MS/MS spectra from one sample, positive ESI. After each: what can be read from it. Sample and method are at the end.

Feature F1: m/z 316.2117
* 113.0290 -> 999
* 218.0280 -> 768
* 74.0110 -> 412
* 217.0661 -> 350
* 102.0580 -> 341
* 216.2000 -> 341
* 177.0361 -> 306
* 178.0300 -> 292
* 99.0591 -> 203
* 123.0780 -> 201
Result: Composition C16H30NO5+; not identified further. A better scan would help confirm this. Much of the strong signal is not assigned to this ion. Retention 540 s.

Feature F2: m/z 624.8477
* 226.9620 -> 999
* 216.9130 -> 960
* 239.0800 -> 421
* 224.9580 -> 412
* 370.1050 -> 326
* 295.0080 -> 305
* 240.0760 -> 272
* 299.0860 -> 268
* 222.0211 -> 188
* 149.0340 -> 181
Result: Reads as inorganic or metal-containing ion. Estimated probability 0.65. Retention 540 s.

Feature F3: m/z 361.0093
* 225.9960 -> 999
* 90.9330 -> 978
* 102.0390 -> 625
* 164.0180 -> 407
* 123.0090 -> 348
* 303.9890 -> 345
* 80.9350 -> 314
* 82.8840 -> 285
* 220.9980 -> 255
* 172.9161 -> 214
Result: Reads as inorganic or metal-containing ion. A better scan would help confirm this. Estimated probability 0.78. Retention 540 s.

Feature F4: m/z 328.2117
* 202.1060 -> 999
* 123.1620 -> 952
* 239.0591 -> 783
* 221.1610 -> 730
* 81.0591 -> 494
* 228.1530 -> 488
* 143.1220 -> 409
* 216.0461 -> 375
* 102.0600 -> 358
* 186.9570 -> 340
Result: Ion formula probably C17H30NO5+. Much of the strong signal is not assigned to this ion. Retention 540 s.

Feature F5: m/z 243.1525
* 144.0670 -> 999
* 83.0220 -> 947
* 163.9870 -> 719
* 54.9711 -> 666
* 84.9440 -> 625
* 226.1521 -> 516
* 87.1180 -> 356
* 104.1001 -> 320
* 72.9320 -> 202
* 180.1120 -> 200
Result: Ion formula probably C12H23N2OS+. A better scan would help confirm this. Much of the strong signal is not assigned to this ion. Retention 540 s.

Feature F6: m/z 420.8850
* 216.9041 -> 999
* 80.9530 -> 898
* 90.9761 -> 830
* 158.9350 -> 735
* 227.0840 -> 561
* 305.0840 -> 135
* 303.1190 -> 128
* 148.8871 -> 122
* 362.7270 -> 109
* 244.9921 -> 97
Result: Reads as inorganic or metal-containing ion. Estimated probability 0.65. Retention 539 s.

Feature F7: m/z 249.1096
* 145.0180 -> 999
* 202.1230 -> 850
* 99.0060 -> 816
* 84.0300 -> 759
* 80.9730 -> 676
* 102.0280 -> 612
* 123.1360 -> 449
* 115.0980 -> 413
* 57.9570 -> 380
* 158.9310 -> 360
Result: Composition C12H18NaO4+; not identified further. This ion alone may not settle the call. Much of the strong signal is not assigned to this ion. Retention 540 s.

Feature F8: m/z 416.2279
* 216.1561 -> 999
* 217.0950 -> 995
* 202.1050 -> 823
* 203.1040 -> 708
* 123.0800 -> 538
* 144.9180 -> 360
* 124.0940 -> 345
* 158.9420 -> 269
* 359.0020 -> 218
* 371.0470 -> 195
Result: Composition C20H34NO8+; not identified further. A better scan would help confirm this. Much of the strong signal is not assigned to this ion. Retention 540 s.

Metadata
Organism or sample type: Homo sapiens
Acquired on: Orbitrap Eclipse
Sample: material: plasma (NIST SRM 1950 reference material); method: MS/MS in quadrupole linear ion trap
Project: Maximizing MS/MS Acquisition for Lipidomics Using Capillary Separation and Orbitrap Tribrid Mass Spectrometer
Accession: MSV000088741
